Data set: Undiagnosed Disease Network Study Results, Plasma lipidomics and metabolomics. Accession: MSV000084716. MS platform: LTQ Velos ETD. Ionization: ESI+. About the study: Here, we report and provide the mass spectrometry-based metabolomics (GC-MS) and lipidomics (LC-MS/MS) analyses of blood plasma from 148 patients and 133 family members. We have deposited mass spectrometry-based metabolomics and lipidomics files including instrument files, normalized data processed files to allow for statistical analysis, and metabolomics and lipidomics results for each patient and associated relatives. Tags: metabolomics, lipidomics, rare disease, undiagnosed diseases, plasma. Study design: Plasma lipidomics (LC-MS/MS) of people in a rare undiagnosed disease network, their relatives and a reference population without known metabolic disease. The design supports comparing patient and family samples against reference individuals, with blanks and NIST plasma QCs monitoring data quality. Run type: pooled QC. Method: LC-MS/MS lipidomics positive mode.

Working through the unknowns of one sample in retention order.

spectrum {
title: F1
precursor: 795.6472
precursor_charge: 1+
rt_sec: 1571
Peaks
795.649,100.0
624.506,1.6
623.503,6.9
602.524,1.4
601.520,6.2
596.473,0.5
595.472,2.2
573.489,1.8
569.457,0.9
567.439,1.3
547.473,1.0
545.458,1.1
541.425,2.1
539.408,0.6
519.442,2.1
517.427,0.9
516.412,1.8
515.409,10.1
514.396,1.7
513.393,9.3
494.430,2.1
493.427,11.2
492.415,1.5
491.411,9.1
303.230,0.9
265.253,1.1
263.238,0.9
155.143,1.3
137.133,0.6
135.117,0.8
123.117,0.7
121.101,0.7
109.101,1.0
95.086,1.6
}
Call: Best ion formula, uncertain: C49H88NaO6+.
Peak formulas, by exact mass: 95.086 C7H11+; 109.101 C8H13+; 121.101 C9H13+; 123.117 C9H15+; 135.117 C10H15+; 137.133 C10H17+; 155.143 C10H19O+; 263.238 C18H31O+; 265.253 C18H33O+; 303.230 C18H32NaO2+; 491.411 C31H55O4+; 493.427 C31H57O4+; 517.427 C33H57O4+; 519.442 C33H59O4+; 539.408 C33H56NaO4+; 545.458 C35H61O4+; 567.439 C35H60NaO4+; 595.472 C37H64NaO4+; 623.503 C39H68NaO4+; 795.649 C49H88NaO6+ (precursor)

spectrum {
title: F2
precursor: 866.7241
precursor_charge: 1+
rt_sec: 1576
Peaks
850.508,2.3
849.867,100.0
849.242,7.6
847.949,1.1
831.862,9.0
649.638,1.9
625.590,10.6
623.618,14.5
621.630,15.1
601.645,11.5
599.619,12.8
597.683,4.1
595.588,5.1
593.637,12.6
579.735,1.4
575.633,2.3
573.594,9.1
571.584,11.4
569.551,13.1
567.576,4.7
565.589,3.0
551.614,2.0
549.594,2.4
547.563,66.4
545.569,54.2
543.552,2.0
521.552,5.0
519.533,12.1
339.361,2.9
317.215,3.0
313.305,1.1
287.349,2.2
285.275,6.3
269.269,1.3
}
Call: Best ion formula, uncertain: C55H96NO6+.

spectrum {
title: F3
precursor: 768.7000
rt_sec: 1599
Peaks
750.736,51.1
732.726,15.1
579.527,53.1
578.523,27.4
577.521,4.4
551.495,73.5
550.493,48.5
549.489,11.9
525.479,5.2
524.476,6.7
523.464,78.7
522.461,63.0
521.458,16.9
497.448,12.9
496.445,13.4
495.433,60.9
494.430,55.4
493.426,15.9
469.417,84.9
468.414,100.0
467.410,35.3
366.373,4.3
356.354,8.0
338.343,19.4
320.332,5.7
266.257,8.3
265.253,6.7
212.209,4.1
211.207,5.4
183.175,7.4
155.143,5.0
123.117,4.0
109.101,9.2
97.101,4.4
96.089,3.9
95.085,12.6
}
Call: Best ion formula, uncertain: C47H92NO6+. The selected precursor is its M+2 isotope peak.

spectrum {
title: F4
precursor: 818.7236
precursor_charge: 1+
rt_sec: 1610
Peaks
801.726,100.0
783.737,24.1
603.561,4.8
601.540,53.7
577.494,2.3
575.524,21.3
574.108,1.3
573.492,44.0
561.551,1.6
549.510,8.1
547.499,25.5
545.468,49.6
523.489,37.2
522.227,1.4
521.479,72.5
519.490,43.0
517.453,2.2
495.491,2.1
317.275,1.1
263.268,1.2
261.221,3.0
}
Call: Composition C51H96NO6+; not identified further.

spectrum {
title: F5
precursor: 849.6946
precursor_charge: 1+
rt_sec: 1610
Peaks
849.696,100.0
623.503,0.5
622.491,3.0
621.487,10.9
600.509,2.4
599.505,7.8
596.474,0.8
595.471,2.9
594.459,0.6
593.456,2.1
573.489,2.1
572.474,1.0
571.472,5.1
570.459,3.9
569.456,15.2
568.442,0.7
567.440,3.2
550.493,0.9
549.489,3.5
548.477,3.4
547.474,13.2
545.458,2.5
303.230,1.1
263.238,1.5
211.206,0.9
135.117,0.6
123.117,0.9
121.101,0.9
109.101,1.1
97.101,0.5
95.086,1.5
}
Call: Best ion formula, uncertain: C53H94NaO6+.
Peak formulas, by exact mass: 95.086 C7H11+; 109.101 C8H13+; 121.101 C9H13+; 123.117 C9H15+; 135.117 C10H15+; 211.206 C14H27O+; 263.238 C18H31O+; 303.230 C18H32NaO2+; 547.474 C35H63O4+; 573.489 C37H65O4+; 593.456 C37H62NaO4+; 599.505 C39H67O4+; 621.487 C39H66NaO4+; 849.696 C53H94NaO6+ (precursor)

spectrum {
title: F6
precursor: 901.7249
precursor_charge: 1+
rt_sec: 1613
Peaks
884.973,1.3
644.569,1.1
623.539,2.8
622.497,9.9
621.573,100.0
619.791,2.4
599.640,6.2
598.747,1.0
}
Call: Composition C57H98NaO6+; not identified further. A better scan would help confirm this.

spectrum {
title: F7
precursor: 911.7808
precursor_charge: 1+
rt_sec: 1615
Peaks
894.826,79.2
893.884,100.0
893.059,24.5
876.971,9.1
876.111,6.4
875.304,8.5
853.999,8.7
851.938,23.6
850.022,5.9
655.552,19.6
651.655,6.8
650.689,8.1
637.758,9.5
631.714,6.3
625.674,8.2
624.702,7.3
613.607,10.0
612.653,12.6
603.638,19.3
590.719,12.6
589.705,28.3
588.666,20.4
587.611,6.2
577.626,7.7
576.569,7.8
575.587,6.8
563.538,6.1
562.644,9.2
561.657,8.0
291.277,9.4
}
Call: Best ion formula, uncertain: C57H103N2O6+. Another ion of the same compound would help confirm this.

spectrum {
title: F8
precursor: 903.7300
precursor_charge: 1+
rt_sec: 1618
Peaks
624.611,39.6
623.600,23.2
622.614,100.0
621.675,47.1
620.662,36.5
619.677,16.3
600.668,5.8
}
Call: Best ion formula, uncertain: C57H98NaO6+. The selected precursor is its M+2 isotope peak.

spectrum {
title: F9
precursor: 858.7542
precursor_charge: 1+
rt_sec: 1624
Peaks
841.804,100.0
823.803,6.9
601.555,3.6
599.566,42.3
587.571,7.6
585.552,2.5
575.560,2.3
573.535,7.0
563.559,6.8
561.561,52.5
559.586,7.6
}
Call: Best ion formula, uncertain: C54H100NO6+. Much of the strong signal is not assigned to this ion.

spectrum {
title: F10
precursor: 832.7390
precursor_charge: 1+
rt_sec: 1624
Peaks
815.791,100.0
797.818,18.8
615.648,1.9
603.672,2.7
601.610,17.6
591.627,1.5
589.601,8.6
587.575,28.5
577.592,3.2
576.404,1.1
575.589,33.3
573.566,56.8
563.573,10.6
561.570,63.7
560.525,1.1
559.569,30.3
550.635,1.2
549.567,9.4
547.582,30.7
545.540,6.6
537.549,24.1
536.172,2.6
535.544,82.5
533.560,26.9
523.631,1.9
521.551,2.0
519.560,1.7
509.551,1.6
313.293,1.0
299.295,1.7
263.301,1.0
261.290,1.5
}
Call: Composition C52H98NO6+; not identified further. A better scan would help confirm this.

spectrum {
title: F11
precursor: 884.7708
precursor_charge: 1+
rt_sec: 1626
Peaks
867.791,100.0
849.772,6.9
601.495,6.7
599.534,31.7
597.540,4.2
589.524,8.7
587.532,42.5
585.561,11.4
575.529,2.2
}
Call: Best ion formula, uncertain: C56H102NO6+. Much of the strong signal is not assigned to this ion.

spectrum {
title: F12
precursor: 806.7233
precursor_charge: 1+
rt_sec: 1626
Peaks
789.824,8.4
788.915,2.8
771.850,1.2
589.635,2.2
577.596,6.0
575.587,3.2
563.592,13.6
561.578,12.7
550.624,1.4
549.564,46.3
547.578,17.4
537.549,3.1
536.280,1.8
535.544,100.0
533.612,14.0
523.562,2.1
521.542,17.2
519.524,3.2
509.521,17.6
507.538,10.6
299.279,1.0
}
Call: Composition C50H96NO6+; not identified further. A better scan would help confirm this.

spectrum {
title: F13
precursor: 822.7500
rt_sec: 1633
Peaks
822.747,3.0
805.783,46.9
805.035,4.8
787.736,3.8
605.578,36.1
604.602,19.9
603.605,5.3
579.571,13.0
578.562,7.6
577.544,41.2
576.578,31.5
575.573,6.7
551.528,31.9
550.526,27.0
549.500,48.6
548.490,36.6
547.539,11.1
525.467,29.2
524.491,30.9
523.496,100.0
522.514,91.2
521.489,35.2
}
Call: Best ion formula, uncertain: C51H98NO6+. The selected precursor is its M+2 isotope peak.

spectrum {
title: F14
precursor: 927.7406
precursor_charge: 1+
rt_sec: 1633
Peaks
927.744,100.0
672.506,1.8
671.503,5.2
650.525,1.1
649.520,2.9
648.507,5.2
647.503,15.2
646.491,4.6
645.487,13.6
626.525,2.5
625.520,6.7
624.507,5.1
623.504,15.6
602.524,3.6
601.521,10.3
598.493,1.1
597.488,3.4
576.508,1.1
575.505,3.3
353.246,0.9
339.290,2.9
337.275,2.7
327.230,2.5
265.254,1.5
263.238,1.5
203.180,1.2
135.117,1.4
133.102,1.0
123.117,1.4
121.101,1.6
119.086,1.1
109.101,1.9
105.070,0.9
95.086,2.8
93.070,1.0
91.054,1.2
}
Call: Best ion formula, uncertain: C59H100NaO6+.
Peak formulas, by exact mass: 91.054 C7H7+; 93.070 C7H9+; 95.086 C7H11+; 105.070 C8H9+; 109.101 C8H13+; 119.086 C9H11+; 121.101 C9H13+; 123.117 C9H15+; 133.102 C10H13+; 135.117 C10H15+; 203.180 C15H23+; 263.238 C18H31O+; 265.254 C18H33O+; 327.230 C20H32NaO2+; 337.275 C21H37O3+; 339.290 C21H39O3+; 353.246 C22H34NaO2+; 575.505 C37H67O4+; 601.521 C39H69O4+; 671.503 C43H68NaO4+; 927.744 C59H100NaO6+ (precursor)

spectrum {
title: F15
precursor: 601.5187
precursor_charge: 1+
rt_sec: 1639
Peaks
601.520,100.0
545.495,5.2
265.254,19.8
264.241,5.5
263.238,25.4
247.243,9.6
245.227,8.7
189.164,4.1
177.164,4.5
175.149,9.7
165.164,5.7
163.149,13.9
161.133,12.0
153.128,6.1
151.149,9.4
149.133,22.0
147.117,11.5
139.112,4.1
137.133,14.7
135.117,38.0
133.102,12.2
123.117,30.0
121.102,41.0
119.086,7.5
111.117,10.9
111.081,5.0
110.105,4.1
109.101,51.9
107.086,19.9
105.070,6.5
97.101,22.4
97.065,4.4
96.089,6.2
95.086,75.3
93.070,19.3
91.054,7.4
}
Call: Best ion formula, uncertain: C39H69O4+.
Peak formulas, by exact mass: 91.054 C7H7+; 93.070 C7H9+; 95.086 C7H11+; 97.065 C6H9O+; 97.101 C7H13+; 105.070 C8H9+; 107.086 C8H11+; 109.101 C8H13+; 111.081 C7H11O+; 111.117 C8H15+; 119.086 C9H11+; 121.102 C9H13+; 123.117 C9H15+; 133.102 C10H13+; 135.117 C10H15+; 137.133 C10H17+; 139.112 C9H15O+; 147.117 C11H15+; 149.133 C11H17+; 151.149 C11H19+; 153.128 C10H17O+; 161.133 C12H17+; 163.149 C12H19+; 165.164 C12H21+; 175.149 C13H19+; 177.164 C13H21+; 189.164 C14H21+; 245.227 C18H29+; 247.243 C18H31+; 263.238 C18H31O+; 265.254 C18H33O+; 545.495 C36H65O3+ (C3H4O lost); 601.520 C39H69O4+ (precursor)
